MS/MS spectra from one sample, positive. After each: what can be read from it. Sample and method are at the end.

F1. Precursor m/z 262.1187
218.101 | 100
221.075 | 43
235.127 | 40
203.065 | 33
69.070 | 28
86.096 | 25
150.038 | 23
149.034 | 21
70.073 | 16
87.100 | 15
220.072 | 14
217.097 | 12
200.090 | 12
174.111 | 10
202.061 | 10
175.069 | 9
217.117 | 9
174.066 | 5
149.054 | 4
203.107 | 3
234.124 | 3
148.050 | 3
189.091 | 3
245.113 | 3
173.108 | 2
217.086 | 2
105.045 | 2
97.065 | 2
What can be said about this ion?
The ion is C13H16N3O3+. Some main peaks are unassigned, so the spectrum may be mixed. tR 3.8 min.

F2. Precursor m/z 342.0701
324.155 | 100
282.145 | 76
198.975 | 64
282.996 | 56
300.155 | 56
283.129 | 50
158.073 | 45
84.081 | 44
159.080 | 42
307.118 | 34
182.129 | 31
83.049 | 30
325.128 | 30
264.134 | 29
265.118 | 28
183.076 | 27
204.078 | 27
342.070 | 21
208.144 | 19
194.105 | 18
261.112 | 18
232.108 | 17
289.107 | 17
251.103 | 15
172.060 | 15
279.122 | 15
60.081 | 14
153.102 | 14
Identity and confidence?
Precursor loses C3H9N to 282.996. Fragments with one fitting formula: 172.060 C7H10NO4+, 84.081 C5H10N+, 83.049 C5H7O+, 60.081 C3H10N+. tR 3.9 min.

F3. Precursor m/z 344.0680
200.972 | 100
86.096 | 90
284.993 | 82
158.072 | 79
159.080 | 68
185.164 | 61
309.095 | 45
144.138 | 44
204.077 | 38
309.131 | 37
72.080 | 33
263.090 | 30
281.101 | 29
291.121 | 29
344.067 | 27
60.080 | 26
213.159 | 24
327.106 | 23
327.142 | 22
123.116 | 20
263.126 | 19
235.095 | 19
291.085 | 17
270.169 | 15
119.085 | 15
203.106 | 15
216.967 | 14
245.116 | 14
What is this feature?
Reads as metal adduct ion. tR 3.9 min.

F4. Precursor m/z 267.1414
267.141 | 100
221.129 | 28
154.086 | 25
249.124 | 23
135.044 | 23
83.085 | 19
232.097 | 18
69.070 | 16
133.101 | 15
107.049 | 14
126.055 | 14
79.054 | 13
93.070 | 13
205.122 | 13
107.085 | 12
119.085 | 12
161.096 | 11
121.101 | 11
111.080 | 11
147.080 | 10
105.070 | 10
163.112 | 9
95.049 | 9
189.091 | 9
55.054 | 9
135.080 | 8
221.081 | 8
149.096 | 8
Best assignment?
Fragments with one fitting formula: 163.112 C11H15O+, 154.086 C8H12NO2+, 149.096 C10H13O+, 135.080 C9H11O+, 133.101 C10H13+, 126.055 C6H8NO2+, 121.101 C9H13+, 119.085 C9H11+, 111.080 C7H11O+, 107.085 C8H11+, 107.049 C7H7O+, 105.070 C8H9+, 95.049 C6H7O+, 93.070 C7H9+, 83.085 C6H11+, 79.054 C6H7+, 69.070 C5H9+, 55.054 C4H7+. tR 3.9 min.

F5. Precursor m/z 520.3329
89.059 | 100 [C4H9O2+]
133.086 | 57 [C6H13O3+]
504.310 | 45
134.089 | 21
177.112 | 19 [C8H17O4+]
90.063 | 16
503.163 | 16
503.199 | 11
87.044 | 9 [C4H7O2+]
504.154 | 9
109.065 | 8 [C7H9O+]
178.115 | 8
486.143 | 7
485.147 | 7
86.096 | 6
475.165 | 6
504.192 | 6
467.171 | 5
443.136 | 5
127.033 | 5
457.155 | 5
113.059 | 5 [C6H9O2+]
111.044 | 5 [C6H7O2+]
255.101 | 5 [C16H15O3+]
444.133 | 5
459.167 | 5
441.158 | 5
187.075 | 5 [C12H11O2+]
What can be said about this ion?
Likely undecaethylene glycol, OCCOCCOCCOCCOCCOCCOCCOCCOCCOCCOCCO (C22H46O12, [M+NH4]+). Likely class: Organooxygen compounds. tR 3.9 min.
Chance of each structure for C22H46O12 [M+NH4]+: undecaethylene glycol, OCCOCCOCCOCCOCCOCCOCCOCCOCCOCCOCCO, p=83% | CCOC(O)COCCOCCOCCOCCOCCOCCOCCOCCOCCO, p=5% | something else, p=12%

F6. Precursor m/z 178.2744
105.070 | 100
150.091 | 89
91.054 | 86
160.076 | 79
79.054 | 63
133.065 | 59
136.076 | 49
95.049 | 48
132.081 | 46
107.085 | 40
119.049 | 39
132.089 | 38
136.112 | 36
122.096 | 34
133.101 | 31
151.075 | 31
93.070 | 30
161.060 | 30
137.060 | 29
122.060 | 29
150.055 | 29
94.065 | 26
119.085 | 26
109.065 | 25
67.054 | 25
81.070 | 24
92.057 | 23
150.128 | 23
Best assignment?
No annotation. tR 3.9 min.

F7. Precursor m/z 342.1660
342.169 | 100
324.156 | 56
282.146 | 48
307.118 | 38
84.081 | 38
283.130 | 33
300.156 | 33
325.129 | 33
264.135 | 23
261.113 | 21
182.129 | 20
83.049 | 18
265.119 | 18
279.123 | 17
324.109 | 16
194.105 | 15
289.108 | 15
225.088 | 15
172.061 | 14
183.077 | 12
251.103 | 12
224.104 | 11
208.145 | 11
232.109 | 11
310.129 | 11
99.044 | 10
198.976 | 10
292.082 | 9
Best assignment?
Precursor loses C3H9NO2 to 251.103. Fragments with one fitting formula: 172.061 C7H10NO4+, 99.044 C5H7O2+, 84.081 C5H10N+, 83.049 C5H7O+. tR 3.9 min.

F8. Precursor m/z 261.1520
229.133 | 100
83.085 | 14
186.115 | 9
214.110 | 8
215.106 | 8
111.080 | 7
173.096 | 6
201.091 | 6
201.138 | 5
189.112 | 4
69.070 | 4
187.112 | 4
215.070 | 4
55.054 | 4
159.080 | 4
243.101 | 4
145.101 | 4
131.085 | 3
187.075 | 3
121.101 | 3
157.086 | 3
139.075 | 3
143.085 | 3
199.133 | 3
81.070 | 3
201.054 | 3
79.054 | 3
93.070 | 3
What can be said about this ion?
Fragments with one fitting formula: 111.080 C7H11O+, 83.085 C6H11+. tR 3.9 min.

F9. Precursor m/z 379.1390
347.124 | 100
315.123 | 98 [C18H19O5+]
361.140 | 93
361.131 | 87
333.134 | 77 [C18H21O6+]
301.107 | 68 [C17H17O5+]
347.161 | 65
287.128 | 64 [C17H19O4+]
273.112 | 61 [C16H17O4+]
255.101 | 55 [C16H15O3+]
343.118 | 53 [C19H19O6+]
231.101 | 51 [C14H15O3+]
175.075 | 51 [C11H11O2+]
227.106 | 49 [C15H15O2+]
269.117 | 49 [C17H17O3+]
185.096 | 47 [C13H13O+]
287.091 | 47 [C16H15O5+]
241.086 | 46 [C15H13O3+]
245.117 | 44 [C15H17O3+]
361.175 | 43
109.065 | 42 [C7H9O+]
319.131 | 41
217.086 | 41 [C13H13O3+]
333.097 | 40 [C17H17O7+]
173.096 | 40 [C12H13O+]
213.091 | 39 [C14H13O2+]
189.091 | 39 [C12H13O2+]
243.102 | 38 [C15H15O3+]
Best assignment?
Ion C19H23O8+, likely [M+H]+ of C19H22O8; structure open. tR 3.9 min.

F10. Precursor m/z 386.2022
117.054 | 100 [C5H9O3+]
103.039 | 39 [C4H7O3+]
161.081 | 11 [C7H13O4+]
351.107 | 10
351.144 | 9
386.199 | 8 [precursor]
369.118 | 7
333.133 | 6
323.112 | 6
103.075 | 6 [C5H11O2+]
369.176 | 6
249.133 | 5 [C11H21O6+]
147.065 | 5 [C6H11O4+]
305.102 | 4
305.138 | 4
287.127 | 3
87.044 | 3
369.153 | 3
333.096 | 3
235.117 | 3
323.148 | 3
368.133 | 3
311.170 | 2
277.107 | 2
323.170 | 2
309.096 | 2
147.101 | 2
259.096 | 2
What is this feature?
Tentatively COC(=O)COCCOCCOCCOCCOCCOCC(=O)O or a related isomer (C15H28O10, [M+NH4]+). Likely class: Carboxylic acids and derivatives. tR 3.9 min.
Chance of each structure for C15H28O10 [M+NH4]+: COC(=O)COCCOCCOCCOCCOCCOCC(=O)O, p=27% | something else, p=73%

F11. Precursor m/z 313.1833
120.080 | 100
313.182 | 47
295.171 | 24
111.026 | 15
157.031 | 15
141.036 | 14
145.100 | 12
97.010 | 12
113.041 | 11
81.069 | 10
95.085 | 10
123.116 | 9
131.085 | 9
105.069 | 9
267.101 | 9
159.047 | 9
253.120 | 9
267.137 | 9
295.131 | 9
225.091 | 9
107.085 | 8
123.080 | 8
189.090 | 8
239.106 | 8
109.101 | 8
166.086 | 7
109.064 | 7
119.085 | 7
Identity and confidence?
Precursor loses H2O to 295.171. Fragments with one fitting formula: 123.116 C9H15+, 123.080 C8H11O+, 119.085 C9H11+, 109.101 C8H13+, 109.064 C7H9O+, 107.085 C8H11+, 105.069 C8H9+, 95.085 C7H11+, 81.069 C6H9+. tR 4.0 min.

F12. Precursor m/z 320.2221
320.221 | 100 [precursor]
302.139 | 7
260.200 | 6 [C17H26NO+]
302.175 | 5
302.103 | 5
274.143 | 5
278.211 | 5 [C17H28NO2+]
128.070 | 5 [C6H10NO2+]
302.211 | 4 [C19H28NO2+]
107.085 | 4 [C8H11+]
261.124 | 4
189.090 | 3 [C12H13O2+]
202.086 | 3
119.085 | 3 [C9H11+]
246.112 | 3
203.106 | 3 [C13H15O2+]
303.133 | 3
109.064 | 3 [C7H9O+]
204.102 | 3 [C12H14NO2+]
229.085 | 3
274.107 | 3
288.122 | 3
93.069 | 3 [C7H9+]
165.091 | 3 [C10H13O2+]
159.080 | 3 [C11H11O+]
260.092 | 3
138.091 | 3 [C8H12NO+]
260.128 | 3
What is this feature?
Best ion formula, uncertain: C19H30NO3+. tR 4.0 min.

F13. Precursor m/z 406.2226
406.222 | 100 [precursor]
362.232 | 50 [C21H32NO4+]
388.141 | 10
388.178 | 6
389.126 | 5
353.123 | 5
388.212 | 5 [C22H30NO5+]
360.145 | 4
388.103 | 3
389.165 | 3
325.127 | 3
99.044 | 3 [C5H7O2+]
255.102 | 3
70.065 | 3 [C4H8N+]
371.132 | 3
217.086 | 3 [C13H13O3+]
213.090 | 3
167.070 | 3 [C9H11O3+]
227.106 | 3 [C15H15O2+]
173.096 | 3 [C12H13O+]
201.090 | 3 [C13H13O2+]
343.118 | 3
361.126 | 3
111.044 | 2 [C6H7O2+]
95.049 | 2 [C6H7O+]
243.101 | 2 [C15H15O3+]
342.135 | 2
275.091 | 2 [C15H15O5+]
Annotation?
Ion C22H32NO6+, likely [M+H]+ of C22H31NO6; structure open. tR 4.0 min.

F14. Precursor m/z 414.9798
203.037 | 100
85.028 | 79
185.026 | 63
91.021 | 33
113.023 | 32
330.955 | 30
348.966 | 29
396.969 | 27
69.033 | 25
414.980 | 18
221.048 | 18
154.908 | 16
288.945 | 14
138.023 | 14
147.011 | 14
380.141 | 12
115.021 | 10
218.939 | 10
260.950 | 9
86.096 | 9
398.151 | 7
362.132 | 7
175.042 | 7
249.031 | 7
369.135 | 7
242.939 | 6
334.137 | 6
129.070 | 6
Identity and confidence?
Precursor loses H2O to 396.969. Fragments with one fitting formula: 129.070 C10H9+, 113.023 C5H5O3+, 86.096 C5H12N+, 85.028 C4H5O2+, 69.033 C4H5O+. tR 4.0 min.

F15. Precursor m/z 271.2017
271.201 | 100 [precursor]
99.091 | 32 [C5H11N2+]
225.196 | 17 [C13H25N2O+]
225.091 | 5
211.111 | 5
197.096 | 5
225.127 | 5
243.101 | 4
183.117 | 4
109.101 | 3 [C8H13+]
197.132 | 3
211.075 | 3
155.085 | 3
109.065 | 3 [C7H9O+]
183.080 | 3
169.101 | 3
253.085 | 2
193.086 | 2
147.080 | 2 [C10H11O+]
105.070 | 2 [C8H9+]
91.054 | 2 [C7H7+]
229.122 | 2
95.085 | 2 [C7H11+]
165.091 | 2
93.070 | 2 [C7H9+]
199.112 | 2
119.085 | 2 [C9H11+]
157.101 | 2 [C12H13+]
Annotation?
Ion C14H27N2O3+, likely [M+H]+ of C14H26N2O3; structure open. This scan alone may not settle the call. tR 4.0 min.

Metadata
Instrument: Orbitrap Fusion Lumos
Study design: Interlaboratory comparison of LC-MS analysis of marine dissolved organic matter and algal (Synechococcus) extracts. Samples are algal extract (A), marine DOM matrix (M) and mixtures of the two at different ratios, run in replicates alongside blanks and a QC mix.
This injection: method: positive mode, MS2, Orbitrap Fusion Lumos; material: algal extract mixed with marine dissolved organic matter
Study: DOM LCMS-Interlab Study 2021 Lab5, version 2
